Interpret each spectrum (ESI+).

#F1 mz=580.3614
m/z=57.0708, I=9.3, ion=C4H9+ / m/z=59.0613, I=33.6 / m/z=71.0864, I=17.6, ion=C5H11+ / m/z=85.1018, I=10.9, ion=C6H13+ / m/z=87.0448, I=3.7 / m/z=88.1127, I=15.6 / m/z=89.0605, I=85.6 / m/z=91.9314, I=4.6 / m/z=133.0863, I=39.8 / m/z=155.0260, I=11.5, ion=C8H8ClO+ / m/z=169.0420, I=14.0, ion=C9H10ClO+ / m/z=177.1125, I=10.3 / m/z=183.0583, I=7.4, ion=C10H12ClO+ / m/z=184.0732, I=3.7 / m/z=197.0736, I=3.9 / m/z=281.1672, I=100.0, ion=C17H26ClO+ / m/z=282.1701, I=9.9 / m/z=325.1945, I=20.3 / m/z=369.2202, I=13.4 / m/z=563.3359, I=65.3, ion=C29H52ClO8+ (loss of NH3) / m/z=564.3366, I=13.8 / m/z=580.3628, I=35.8, ion=C29H55ClNO8+ (precursor)
Which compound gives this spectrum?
Best ion formula, uncertain: C29H55ClNO8+. Retention 3.5 min.
Chance of each structure for C29H51ClO8 [M+NH4]+: 0.18 CCCCCCCCCc1ccc(OCCOCCOCCOCCOCCOCCOCCO)c(Cl)c1 (in silico) | 0.82 not listed

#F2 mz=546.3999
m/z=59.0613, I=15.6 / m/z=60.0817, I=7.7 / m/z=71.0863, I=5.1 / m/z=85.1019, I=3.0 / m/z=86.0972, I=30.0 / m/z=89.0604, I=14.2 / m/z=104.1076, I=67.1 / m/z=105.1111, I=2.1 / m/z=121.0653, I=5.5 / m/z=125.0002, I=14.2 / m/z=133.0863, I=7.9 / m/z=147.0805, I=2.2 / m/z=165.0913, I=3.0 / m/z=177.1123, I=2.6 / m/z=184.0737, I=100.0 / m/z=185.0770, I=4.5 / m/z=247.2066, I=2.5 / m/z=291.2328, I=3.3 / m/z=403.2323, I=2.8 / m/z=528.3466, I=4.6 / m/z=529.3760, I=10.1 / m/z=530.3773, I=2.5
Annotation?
Losses from the precursor: NH3 to 529.3760. Low-mass fragments fit 104.1076 C5H14NO+, 89.0604 C4H9O2+, 86.0972 C5H12N+, 71.0863 C5H11+, 60.0817 C3H10N+, 59.0613 C2H7N2+. Formula: undetermined. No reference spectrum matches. Retention 3.5 min.

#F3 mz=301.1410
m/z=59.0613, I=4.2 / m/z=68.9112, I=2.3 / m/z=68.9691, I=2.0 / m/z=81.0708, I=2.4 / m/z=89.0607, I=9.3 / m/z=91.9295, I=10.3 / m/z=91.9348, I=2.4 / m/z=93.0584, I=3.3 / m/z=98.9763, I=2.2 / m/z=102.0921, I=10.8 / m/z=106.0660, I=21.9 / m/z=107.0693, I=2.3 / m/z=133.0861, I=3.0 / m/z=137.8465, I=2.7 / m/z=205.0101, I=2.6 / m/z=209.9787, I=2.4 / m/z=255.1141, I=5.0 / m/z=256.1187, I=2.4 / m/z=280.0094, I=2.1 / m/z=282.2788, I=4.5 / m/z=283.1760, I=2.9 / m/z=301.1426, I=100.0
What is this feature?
Composition C18H21O4+; not identified further. Possibly formed in the source. Retention 3.5 min.

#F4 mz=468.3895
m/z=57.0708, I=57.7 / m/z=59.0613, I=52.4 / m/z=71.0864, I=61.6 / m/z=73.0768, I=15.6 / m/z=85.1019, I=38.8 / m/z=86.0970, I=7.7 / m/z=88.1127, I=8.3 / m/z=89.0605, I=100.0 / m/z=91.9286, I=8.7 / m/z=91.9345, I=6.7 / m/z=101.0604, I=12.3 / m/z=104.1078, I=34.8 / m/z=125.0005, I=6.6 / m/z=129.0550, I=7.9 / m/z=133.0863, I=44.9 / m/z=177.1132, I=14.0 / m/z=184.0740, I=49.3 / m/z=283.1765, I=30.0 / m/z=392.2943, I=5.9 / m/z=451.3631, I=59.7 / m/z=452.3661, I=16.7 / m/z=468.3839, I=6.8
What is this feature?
Losses from the precursor: NH3 to 451.3631. Low-mass fragments fit 104.1078 C5H14NO+, 89.0605 C4H9O2+, 88.1127 C5H14N+, 86.0970 C5H12N+, 85.1019 C6H13+, 73.0768 C3H9N2+, 71.0864 C5H11+, 59.0613 C2H7N2+, 57.0708 C4H9+. Formula: undetermined. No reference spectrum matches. Retention 3.5 min.

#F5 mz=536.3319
m/z=57.0707, I=15.5, ion=C4H9+ / m/z=59.0613, I=64.0 / m/z=71.0864, I=20.8, ion=C5H11+ / m/z=88.1127, I=15.1, ion=C5H14N+ / m/z=89.0604, I=82.7, ion=C4H9O2+ / m/z=102.1286, I=15.5, ion=C6H16N+ / m/z=119.0861, I=47.2, ion=C9H11+ / m/z=120.0896, I=15.3 / m/z=133.0863, I=50.1, ion=C6H13O3+ / m/z=155.0258, I=18.2 / m/z=177.1122, I=14.9, ion=C8H17O4+ / m/z=198.0896, I=12.9 / m/z=251.0476, I=33.1 / m/z=281.1670, I=100.0 / m/z=282.1702, I=16.1 / m/z=307.1108, I=22.2 / m/z=325.1940, I=26.7 / m/z=363.1731, I=34.4 / m/z=419.2350, I=16.9 / m/z=519.3112, I=87.4, ion=C24H49NaO8P+ (loss of NH3) / m/z=520.3150, I=24.2 / m/z=536.3378, I=23.4, ion=C24H52NNaO8P+ (precursor)
Identity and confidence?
Best ion formula, uncertain: C24H52NNaO8P+. This ion alone may not settle the call. Retention 3.6 min.

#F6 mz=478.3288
m/z=57.0708, I=4.6, ion=C4H9+ / m/z=59.0614, I=2.0 / m/z=71.0739, I=7.8 / m/z=71.0864, I=4.1, ion=C5H11+ / m/z=81.0706, I=1.9 / m/z=83.0866, I=2.0 / m/z=85.1020, I=2.8, ion=C6H13+ / m/z=86.0972, I=68.5, ion=C5H12N+ / m/z=87.1006, I=1.7 / m/z=88.1128, I=4.4, ion=C5H14N+ / m/z=91.9307, I=1.8 / m/z=95.0863, I=4.0, ion=C7H11+ / m/z=98.9849, I=2.2 / m/z=102.1284, I=2.7 / m/z=125.0003, I=15.6, ion=C2H6O4P+ / m/z=163.0157, I=21.7, ion=C5H8O4P+ / m/z=181.0263, I=3.8, ion=C5H10O5P+ / m/z=184.0738, I=6.1 / m/z=283.2639, I=1.7 / m/z=419.2567, I=9.9, ion=C21H40O6P+ (loss of C3H9N) / m/z=420.2598, I=1.8 / m/z=478.3303, I=100.0, ion=C24H49NO6P+ (precursor)
Annotation?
Likely the lipid LPC 16:0 (C24H50NO7P, [M+H-H2O]+). Retention 3.6 min.

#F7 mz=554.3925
m/z=60.0817, I=2.2 / m/z=86.0972, I=11.3, ion=C5H12N+ / m/z=125.0001, I=5.5 / m/z=184.0737, I=100.0 / m/z=185.0771, I=3.1 / m/z=496.3408, I=24.1, ion=C24H51NO7P+ (loss of C2H6N2) / m/z=497.3441, I=4.1
Best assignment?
Likely formula C26H53N2O7P ([M+NH4]+, ion C26H57N3O7P+). Retention 3.6 min.

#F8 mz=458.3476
m/z=57.0709, I=17.5, ion=C4H9+ / m/z=59.0613, I=14.5 / m/z=71.0864, I=54.3, ion=C5H11+ / m/z=85.1019, I=31.5, ion=C6H13+ / m/z=89.0605, I=94.3 / m/z=90.0637, I=4.4 / m/z=91.0549, I=5.5, ion=C7H7+ / m/z=93.0705, I=8.9, ion=C7H9+ / m/z=121.0652, I=73.9, ion=C8H9O+ / m/z=133.0864, I=48.5 / m/z=147.0807, I=8.8, ion=C10H11O+ / m/z=149.0965, I=6.3, ion=C10H13O+ / m/z=165.0912, I=35.8, ion=C10H13O2+ / m/z=177.1125, I=7.3 / m/z=209.1176, I=9.6, ion=C12H17O3+ / m/z=247.2058, I=15.8, ion=C17H27O+ / m/z=291.2321, I=14.9 / m/z=315.1807, I=100.0, ion=C16H27O6+ (loss of C9H21N) / m/z=316.1828, I=11.6 / m/z=441.3218, I=91.8, ion=C25H45O6+ (loss of NH3) / m/z=442.3254, I=19.2 / m/z=458.3495, I=9.8, ion=C25H48NO6+ (precursor)
Identity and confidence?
Tentatively CCCCCCC(C)(C)c1ccc(OCCOCCOCCOCCOCCO)cc1 or a related isomer (C25H44O6, [M+NH4]+). Retention 3.6 min.
Chance of each structure for C25H44O6 [M+NH4]+: 0.40 CCCCCCC(C)(C)c1ccc(OCCOCCOCCOCCOCCO)cc1 | 0.12 CCCCCCCCCc1ccc(OCCOCCOCCOCCOCCO)cc1 | 0.03 CCC(C)CCC(CC)c1ccc(OCCOCCOCCOCCOCCO)cc1 | 0.45 not listed

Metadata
Organism: Homo sapiens
Instrument: Q-Exactive
Preparation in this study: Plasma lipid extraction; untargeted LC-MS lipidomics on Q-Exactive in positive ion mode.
Clinical group: normal control
Method: positive mode LC-MS, Q-Exactive
Material: plasma
Project: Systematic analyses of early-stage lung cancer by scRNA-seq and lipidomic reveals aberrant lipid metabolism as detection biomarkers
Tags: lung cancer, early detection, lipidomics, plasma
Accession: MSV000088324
